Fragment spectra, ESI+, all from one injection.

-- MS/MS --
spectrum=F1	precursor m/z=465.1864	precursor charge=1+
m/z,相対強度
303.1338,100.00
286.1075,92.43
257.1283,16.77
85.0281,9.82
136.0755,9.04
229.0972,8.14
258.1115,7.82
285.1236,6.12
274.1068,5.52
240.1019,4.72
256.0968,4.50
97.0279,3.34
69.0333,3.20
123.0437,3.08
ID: Mass differences fit C6H10O5 to 303.1338. Formula candidates: C22H29N2O9+ (score 0.66, explains 98%). The first would be C22H28N2O9 as [M+H]+. If C22H29N2O9+: peaks explained: 303.1338 C16H19N2O4+, 286.1075 C16H16NO4+, 285.1236 C16H17N2O3+, 274.1068 C15H16NO4+, 258.1115 C15H16NO3+, 257.1283 C15H17N2O2+, 256.0968 C15H14NO3+, 240.1019 C15H14NO2+, 229.0972 C13H13N2O2+, 136.0755 C8H10NO+, 85.0281 C4H5O2+. Observed at 130 s.

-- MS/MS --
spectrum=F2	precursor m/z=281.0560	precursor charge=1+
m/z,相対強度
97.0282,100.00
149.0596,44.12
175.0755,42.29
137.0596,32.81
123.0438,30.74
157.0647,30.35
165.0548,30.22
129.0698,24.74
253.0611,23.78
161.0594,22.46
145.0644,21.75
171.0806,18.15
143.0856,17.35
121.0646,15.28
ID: Mass differences fit CO to 253.0611. Low-mass fragments fit 143.0856 C11H11+, 129.0698 C10H9+, 123.0438 C7H7O2+, 121.0646 C8H9O+, 97.0282 C5H5O2+. Observed at 140 s.

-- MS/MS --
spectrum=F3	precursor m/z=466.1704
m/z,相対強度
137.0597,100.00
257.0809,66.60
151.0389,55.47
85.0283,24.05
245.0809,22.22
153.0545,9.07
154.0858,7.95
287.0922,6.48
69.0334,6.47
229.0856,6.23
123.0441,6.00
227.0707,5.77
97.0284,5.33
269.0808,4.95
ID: Ion formula probably C22H28NO10+. Estimated probability 0.59. Observed at 141 s.
Annotated peaks: m/z 69.0334 C4H5O+; m/z 85.0283 C4H5O2+; m/z 97.0284 C5H5O2+; m/z 123.0441 C7H7O2+; m/z 137.0597 C8H9O2+; m/z 151.0389 C8H7O3+; m/z 153.0545 C8H9O3+; m/z 154.0858 C8H12NO2+; m/z 227.0707 C14H11O3+; m/z 229.0856 C14H13O3+; m/z 245.0809 C14H13O4+; m/z 257.0809 C15H13O4+; m/z 269.0808 C16H13O4+

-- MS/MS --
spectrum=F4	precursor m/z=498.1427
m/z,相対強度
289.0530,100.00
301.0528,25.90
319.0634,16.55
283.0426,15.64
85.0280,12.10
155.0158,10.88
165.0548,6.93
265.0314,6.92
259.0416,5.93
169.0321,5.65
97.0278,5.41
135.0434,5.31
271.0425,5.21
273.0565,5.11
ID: Low-mass fragments fit 85.0280 C4H5O2+. Formula candidates: C22H28NO10S+ (score 0.40, explains 94%). Observed at 150 s.

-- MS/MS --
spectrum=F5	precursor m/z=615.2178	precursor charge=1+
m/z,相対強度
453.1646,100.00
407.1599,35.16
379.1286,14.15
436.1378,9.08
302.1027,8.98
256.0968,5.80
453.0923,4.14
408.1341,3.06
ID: Mass differences fit C6H10O5 to 453.1646. Formula candidates: C30H35N2O12+ (score 0.21, explains 89%). Observed at 154 s.

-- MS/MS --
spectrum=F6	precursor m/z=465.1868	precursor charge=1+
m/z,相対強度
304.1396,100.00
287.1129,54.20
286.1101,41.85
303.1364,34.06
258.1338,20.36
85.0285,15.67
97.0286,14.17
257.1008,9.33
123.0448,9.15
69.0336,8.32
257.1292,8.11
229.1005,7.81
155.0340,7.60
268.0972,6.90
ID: Low-mass fragments fit 155.0340 C7H7O4+, 97.0286 C5H5O2+, 85.0285 C4H5O2+, 69.0336 C4H5O+. Observed at 155 s.

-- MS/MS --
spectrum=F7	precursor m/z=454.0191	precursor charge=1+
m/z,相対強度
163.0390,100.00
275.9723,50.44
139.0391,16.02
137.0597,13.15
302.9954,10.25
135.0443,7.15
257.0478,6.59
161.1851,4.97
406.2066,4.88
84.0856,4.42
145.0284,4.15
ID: Low-mass fragments fit 139.0391 C7H7O3+, 137.0597 C8H9O2+. Observed at 159 s.

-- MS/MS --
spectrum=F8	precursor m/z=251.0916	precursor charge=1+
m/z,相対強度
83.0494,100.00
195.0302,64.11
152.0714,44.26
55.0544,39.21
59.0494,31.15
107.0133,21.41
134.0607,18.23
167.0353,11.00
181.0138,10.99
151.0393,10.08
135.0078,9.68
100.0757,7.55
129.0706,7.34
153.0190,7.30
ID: Low-mass fragments fit 100.0757 C5H10NO+, 83.0494 C5H7O+, 59.0494 C3H7O+, 55.0544 C4H7+. Observed at 161 s.

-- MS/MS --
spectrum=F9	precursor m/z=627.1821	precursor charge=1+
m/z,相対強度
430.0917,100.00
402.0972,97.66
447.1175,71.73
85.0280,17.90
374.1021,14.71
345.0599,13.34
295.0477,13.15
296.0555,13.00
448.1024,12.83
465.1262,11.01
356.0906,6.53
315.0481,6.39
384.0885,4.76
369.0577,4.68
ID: Mass differences fit C6H12O6 to 447.1175. Low-mass fragments fit 85.0280 C4H5O2+. Formula candidates: C30H31N2O13+ (score 0.35, explains 97%). Observed at 165 s.

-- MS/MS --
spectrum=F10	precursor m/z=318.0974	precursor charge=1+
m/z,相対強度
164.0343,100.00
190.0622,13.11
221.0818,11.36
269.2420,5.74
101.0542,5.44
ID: C16H16NO6+; most likely C16H15NO6 as [M+H]+. No structure assigned. Estimated probability 0.77. Observed at 168 s.
Annotated peaks: m/z 164.0343 C8H6NO3+; m/z 190.0622 C11H10O3+•

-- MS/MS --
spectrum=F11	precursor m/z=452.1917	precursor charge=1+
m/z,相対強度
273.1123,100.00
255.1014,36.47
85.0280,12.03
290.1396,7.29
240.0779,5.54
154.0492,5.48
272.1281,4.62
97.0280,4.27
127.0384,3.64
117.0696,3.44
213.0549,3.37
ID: Ion formula probably C22H30NO9+. Estimated probability 0.76. Observed at 181 s.
Annotated peaks: m/z 85.0280 C4H5O2+; m/z 97.0280 C5H5O2+; m/z 154.0492 C7H8NO3+; m/z 255.1014 C16H15O3+; m/z 272.1281 C16H18NO3+; m/z 273.1123 C16H17O4+

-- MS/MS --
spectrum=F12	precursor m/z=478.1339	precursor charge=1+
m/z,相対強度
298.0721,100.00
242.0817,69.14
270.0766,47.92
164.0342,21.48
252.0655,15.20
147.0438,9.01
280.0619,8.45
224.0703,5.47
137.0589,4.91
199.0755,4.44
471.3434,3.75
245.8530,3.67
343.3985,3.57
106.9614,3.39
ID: The ion is C22H24NO11+. Estimated probability 0.90. Observed at 189 s.
Annotated peaks: m/z 137.0589 C8H9O2+; m/z 147.0438 C9H7O2+; m/z 164.0342 C8H6NO3+; m/z 199.0755 C13H11O2+; m/z 224.0703 C14H10NO2+; m/z 242.0817 C14H12NO3+; m/z 252.0655 C15H10NO3+; m/z 270.0766 C15H12NO4+

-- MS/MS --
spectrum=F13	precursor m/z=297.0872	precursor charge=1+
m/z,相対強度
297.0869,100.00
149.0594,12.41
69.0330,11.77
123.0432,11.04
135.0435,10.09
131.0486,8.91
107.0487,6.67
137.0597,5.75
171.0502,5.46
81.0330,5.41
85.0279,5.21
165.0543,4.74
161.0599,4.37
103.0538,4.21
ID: Ion formula probably C16H13N2O4+. Estimated probability 0.74. Observed at 189 s.
Annotated peaks: m/z 69.0330 C4H5O+; m/z 81.0330 C5H5O+; m/z 85.0279 C4H5O2+; m/z 103.0538 C8H7+; m/z 107.0487 C7H7O+; m/z 123.0432 C7H7O2+; m/z 131.0486 C9H7O+; m/z 135.0435 C8H7O2+; m/z 137.0597 C8H9O2+; m/z 149.0594 C9H9O2+; m/z 161.0599 C10H9O2+; m/z 165.0543 C9H9O3+; m/z 297.0869 C16H13N2O4+ precursor

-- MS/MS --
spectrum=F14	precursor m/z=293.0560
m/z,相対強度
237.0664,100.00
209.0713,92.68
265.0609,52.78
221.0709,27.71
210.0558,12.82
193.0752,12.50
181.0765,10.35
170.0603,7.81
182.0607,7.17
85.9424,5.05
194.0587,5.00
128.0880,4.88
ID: C16H9N2O4+; most likely C16H8N2O4 as [M+H]+. No structure assigned. Estimated probability 0.88. Observed at 194 s.
Candidates for C16H8N2O4 [M+H]+, with the chance of each: 0.05 6-(2,3-dioxo-1H-indol-6-yl)-1H-indole-2,3-dione, O=C1Nc2cc(-c3ccc4c(c3)NC(=O)C4=O)ccc2C1=O; 0.04 2-(5,6-dioxo-1H-indol-2-yl)-1H-indole-5,6-dione, O=C1C=c2cc(-c3cc4c([nH]3)=CC(=O)C(=O)C=4)[nH]c2=CC1=O; 0.04 5-(2,3-dioxo-1H-indol-5-yl)-1H-indole-2,3-dione, O=C1Nc2ccc(-c3ccc4c(c3)C(=O)C(=O)N4)cc2C1=O; 0.87 not listed
Annotated peaks: m/z 193.0752 C13H9N2+; m/z 209.0713 C13H9N2O+; m/z 221.0709 C14H9N2O+; m/z 237.0664 C14H9N2O2+; m/z 265.0609 C15H9N2O3+

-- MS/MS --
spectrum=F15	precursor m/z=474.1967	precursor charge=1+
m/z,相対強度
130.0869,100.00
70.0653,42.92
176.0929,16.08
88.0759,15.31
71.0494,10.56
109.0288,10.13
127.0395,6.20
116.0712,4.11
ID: Ion formula probably C21H32NO11+. Estimated probability 0.73. Observed at 198 s.
Annotated peaks: m/z 70.0653 C4H8N+; m/z 71.0494 C4H7O+; m/z 88.0759 C4H10NO+; m/z 109.0288 C6H5O2+; m/z 116.0712 C5H10NO2+; m/z 127.0395 C6H7O3+; m/z 130.0869 C6H12NO2+

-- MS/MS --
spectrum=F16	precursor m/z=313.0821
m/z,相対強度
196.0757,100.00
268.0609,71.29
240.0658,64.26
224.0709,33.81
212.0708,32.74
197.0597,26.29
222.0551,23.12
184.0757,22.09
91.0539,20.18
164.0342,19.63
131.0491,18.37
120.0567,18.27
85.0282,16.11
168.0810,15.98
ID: C16H13N2O5+; most likely C16H12N2O5 as [M+H]+. No structure assigned. Estimated probability 0.74. Observed at 200 s.
Annotated peaks: m/z 85.0282 C4H5O2+; m/z 91.0539 C7H7+; m/z 120.0567 C8H8O+•; m/z 131.0491 C9H7O+; m/z 164.0342 C8H6NO3+; m/z 168.0810 C12H10N+; m/z 184.0757 C12H10NO+; m/z 196.0757 C13H10NO+; m/z 197.0597 C13H9O2+; m/z 212.0708 C13H10NO2+; m/z 222.0551 C14H8NO2+; m/z 224.0709 C14H10NO2+; m/z 240.0658 C14H10NO3+; m/z 268.0609 C15H10NO4+

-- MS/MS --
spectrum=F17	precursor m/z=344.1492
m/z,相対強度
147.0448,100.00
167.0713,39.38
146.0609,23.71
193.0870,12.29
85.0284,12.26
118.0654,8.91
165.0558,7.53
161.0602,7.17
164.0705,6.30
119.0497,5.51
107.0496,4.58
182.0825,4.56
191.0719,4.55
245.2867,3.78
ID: Low-mass fragments fit 118.0654 C8H8N+, 85.0284 C4H5O2+. Observed at 202 s.

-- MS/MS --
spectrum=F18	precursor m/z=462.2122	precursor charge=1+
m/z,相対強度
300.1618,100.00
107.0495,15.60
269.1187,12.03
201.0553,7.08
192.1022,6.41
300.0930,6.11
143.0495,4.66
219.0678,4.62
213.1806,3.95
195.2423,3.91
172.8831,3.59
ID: The ion is C24H32NO8+. This scan alone may not settle the call. Observed at 207 s.

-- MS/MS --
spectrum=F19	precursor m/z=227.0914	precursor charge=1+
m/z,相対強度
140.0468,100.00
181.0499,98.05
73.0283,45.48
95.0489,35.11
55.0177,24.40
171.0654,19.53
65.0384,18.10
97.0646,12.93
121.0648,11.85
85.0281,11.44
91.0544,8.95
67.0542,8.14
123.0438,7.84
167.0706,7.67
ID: Tentatively COc1cc(C(=O)CCO)cc(OC)c1O (C11H14O5, [M+H]+). Class: Organooxygen compounds. Estimated probability 0.64. Observed at 209 s.
Candidates for C11H14O5 [M+H]+, with the chance of each: 0.64 COc1cc(C(=O)CCO)cc(OC)c1O; 0.36 not listed
Annotated peaks: m/z 55.0177 C3H3O+; m/z 65.0384 C5H5+; m/z 67.0542 C5H7+; m/z 73.0283 C3H5O2+; m/z 85.0281 C4H5O2+; m/z 91.0544 C7H7+; m/z 95.0489 C6H7O+; m/z 97.0646 C6H9O+; m/z 121.0648 C8H9O+; m/z 123.0438 C7H7O2+; m/z 140.0468 C7H8O3+•; m/z 167.0706 C9H11O3+; m/z 171.0654 C8H11O4+; m/z 181.0499 C9H9O4+

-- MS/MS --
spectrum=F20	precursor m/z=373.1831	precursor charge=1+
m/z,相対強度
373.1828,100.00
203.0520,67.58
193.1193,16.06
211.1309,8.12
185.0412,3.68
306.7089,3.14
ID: C16H30NaO8+; most likely C16H30O8 as [M+Na]+. No structure assigned. Estimated probability 0.80. Observed at 211 s.
Candidates for C16H30O8 [M+Na]+, with the chance of each: 0.08 C=CC(C)(CCC(O)C(C)(C)O)OC1OC(CO)C(O)C(O)C1O; 0.05 p-Menthane-1,7,8-triol 8-glucoside, CC(C)(OC1OC(CO)C(O)C(O)C1O)C1CCC(O)(CO)CC1; 0.04 C=CC(C)(O)CCC(O)C(C)(C)OC1OC(CO)C(O)C(O)C1O; 0.03 p-Menthane-1,2,8-triol 8-glucoside, CC1(O)CCC(C(C)(C)OC2OC(CO)C(O)C(O)C2O)CC1O; 0.80 not listed
Annotated peaks: m/z 185.0412 C6H10NaO5+; m/z 193.1193 C10H18NaO2+; m/z 203.0520 C6H12NaO6+; m/z 211.1309 C10H20NaO3+; m/z 373.1828 C16H30NaO8+ precursor

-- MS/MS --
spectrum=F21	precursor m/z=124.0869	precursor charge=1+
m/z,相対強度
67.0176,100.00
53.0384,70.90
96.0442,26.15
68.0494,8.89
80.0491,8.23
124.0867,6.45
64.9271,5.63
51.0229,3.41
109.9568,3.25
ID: Ion formula probably C6H10N3+. Observed at 216 s.

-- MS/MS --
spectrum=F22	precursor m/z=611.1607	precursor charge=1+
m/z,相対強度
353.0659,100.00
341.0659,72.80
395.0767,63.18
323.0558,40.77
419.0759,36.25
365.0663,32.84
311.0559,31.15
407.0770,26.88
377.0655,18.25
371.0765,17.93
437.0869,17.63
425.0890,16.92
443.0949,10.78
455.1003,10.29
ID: The ion is C27H31O16+. Observed at 219 s.

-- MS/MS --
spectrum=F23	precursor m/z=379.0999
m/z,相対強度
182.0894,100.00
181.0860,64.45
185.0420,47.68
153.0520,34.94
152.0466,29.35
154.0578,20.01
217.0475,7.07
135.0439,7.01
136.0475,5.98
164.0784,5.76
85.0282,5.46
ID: C16H20NaO9+; most likely C16H20O9 as [M+Na]+. No structure assigned. This scan alone may not settle the call. Estimated probability 0.80. Observed at 221 s.
Candidates for C16H20O9 [M+Na]+, with the chance of each: 0.13 COc1cc(C=CC(=O)O)ccc1OC1OC(CO)C(O)C(O)C1O; 0.03 COc1ccc(C=CC(=O)O)c(OC2OC(CO)C(O)C(O)C2O)c1; 0.84 not listed
Annotated peaks: m/z 85.0282 C4H5O2+; m/z 135.0439 C8H7O2+; m/z 152.0466 C8H8O3+•; m/z 153.0520 C6H10NaO3+; m/z 181.0860 C10H13O3+; m/z 185.0420 C6H10NaO5+; m/z 217.0475 C10H10NaO4+

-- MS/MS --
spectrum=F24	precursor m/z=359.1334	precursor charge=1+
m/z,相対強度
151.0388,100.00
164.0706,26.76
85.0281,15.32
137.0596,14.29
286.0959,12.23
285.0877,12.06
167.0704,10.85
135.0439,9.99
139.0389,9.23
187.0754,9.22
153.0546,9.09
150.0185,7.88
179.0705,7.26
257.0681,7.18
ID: C16H23O9+; most likely C16H22O9 as [M+H]+. No structure assigned. Estimated probability 0.76. Observed at 222 s.
Candidates for C16H22O9 [M+H]+, with the chance of each: 0.36 sweroside, C=CC1C(OC2OC(CO)C(O)C(O)C2O)OC=C2C(=O)OCCC21; 0.64 not listed
Annotated peaks: m/z 85.0281 C4H5O2+; m/z 135.0439 C8H7O2+; m/z 137.0596 C8H9O2+; m/z 139.0389 C7H7O3+; m/z 151.0388 C8H7O3+; m/z 153.0546 C8H9O3+; m/z 167.0704 C9H11O3+; m/z 179.0705 C10H11O3+; m/z 187.0754 C12H11O2+

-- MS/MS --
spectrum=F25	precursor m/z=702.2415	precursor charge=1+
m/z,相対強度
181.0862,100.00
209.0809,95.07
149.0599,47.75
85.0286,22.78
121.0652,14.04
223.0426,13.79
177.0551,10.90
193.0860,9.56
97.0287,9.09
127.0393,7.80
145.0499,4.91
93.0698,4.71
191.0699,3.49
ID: Low-mass fragments fit 127.0393 C6H7O3+, 121.0652 C8H9O+, 97.0287 C5H5O2+, 85.0286 C4H5O2+. Formula candidates: C25H45NNaO20+ (score 0.15, explains 94%). Observed at 226 s.

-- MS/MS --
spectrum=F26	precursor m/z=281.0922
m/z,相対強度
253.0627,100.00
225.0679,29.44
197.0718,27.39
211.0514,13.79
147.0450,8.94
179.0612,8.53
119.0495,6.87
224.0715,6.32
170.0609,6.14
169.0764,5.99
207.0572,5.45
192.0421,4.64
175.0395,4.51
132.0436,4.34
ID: Ion formula probably C16H13N2O3+. This scan alone may not settle the call. Observed at 226 s.

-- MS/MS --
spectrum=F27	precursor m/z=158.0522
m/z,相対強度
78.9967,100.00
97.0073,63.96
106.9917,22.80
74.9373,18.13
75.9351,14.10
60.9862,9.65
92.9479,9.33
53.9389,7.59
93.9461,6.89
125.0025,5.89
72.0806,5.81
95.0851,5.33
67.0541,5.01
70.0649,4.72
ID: Not annotated. Observed at 227 s.

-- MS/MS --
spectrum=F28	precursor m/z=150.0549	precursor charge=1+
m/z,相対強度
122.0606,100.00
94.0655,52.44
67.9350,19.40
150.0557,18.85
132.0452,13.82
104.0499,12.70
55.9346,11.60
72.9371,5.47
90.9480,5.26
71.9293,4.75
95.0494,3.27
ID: C8H8NO2+; most likely C8H7NO2 as [M+H]+. No structure assigned. This scan alone may not settle the call. Estimated probability 0.89. Observed at 229 s.
Candidates for C8H7NO2 [M+H]+, with the chance of each: 0.30 5,6-Dihydroxyindole, Oc1cc2cc[nH]c2cc1O; 0.03 3H-indole-2,3-diol, OC1=Nc2ccccc2C1O; 0.67 not listed
Annotated peaks: m/z 94.0655 C6H8N+; m/z 104.0499 C7H6N+; m/z 122.0606 C7H8NO+; m/z 132.0452 C8H6NO+; m/z 150.0557 C8H8NO2+ precursor

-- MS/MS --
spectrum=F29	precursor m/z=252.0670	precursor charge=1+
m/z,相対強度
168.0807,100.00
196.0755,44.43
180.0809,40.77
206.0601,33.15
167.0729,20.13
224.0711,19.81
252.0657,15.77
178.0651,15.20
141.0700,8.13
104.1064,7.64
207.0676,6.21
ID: C15H10NO3+; most likely C15H9NO3 as [M+H]+. No structure assigned. Estimated probability 0.85. Observed at 237 s.
Annotated peaks: m/z 167.0729 C12H9N+•; m/z 168.0807 C12H10N+; m/z 178.0651 C13H8N+; m/z 180.0809 C13H10N+; m/z 196.0755 C13H10NO+; m/z 206.0601 C14H8NO+; m/z 224.0711 C14H10NO2+; m/z 252.0657 C15H10NO3+ precursor

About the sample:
Organism: Piper
Instrument: Orbitrap ID-X
Study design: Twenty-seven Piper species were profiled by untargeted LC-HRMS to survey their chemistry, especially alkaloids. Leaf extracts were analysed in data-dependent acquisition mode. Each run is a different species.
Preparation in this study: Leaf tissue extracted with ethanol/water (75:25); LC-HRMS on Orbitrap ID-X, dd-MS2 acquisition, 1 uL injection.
Extract: ethanol/water 75:25
Material: leaf
Method: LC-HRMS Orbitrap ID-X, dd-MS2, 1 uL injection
Title: Piper Plants LC-HRMS Screening
Keywords: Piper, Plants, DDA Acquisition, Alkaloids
